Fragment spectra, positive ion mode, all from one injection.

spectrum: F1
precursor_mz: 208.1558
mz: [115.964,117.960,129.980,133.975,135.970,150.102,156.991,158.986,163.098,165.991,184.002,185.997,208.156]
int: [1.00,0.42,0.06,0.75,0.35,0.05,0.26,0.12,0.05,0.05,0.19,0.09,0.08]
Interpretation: Ion formula probably C10H18N5+. The call may need more than this one scan. Much of the strong signal is not assigned to this ion. tR 9.8 min.

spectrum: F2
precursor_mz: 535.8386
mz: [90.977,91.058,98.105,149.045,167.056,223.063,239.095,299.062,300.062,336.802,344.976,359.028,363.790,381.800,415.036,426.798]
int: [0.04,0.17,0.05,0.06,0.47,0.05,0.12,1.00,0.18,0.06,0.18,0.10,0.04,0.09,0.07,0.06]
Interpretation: Likely siloxane background ion. tR 9.8 min.

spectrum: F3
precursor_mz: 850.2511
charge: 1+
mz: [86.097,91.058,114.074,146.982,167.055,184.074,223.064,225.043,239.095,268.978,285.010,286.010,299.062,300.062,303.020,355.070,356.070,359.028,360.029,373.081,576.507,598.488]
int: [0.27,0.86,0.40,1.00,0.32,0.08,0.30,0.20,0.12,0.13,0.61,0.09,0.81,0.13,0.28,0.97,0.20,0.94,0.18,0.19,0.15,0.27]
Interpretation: Likely siloxane background ion. tR 9.8 min.

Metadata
Organism or sample type: Mus musculus
Acquired on: Q Exactive Plus
Material: cells
Treatment: acetamiprid
Strain: Neuro-2a
Dataset: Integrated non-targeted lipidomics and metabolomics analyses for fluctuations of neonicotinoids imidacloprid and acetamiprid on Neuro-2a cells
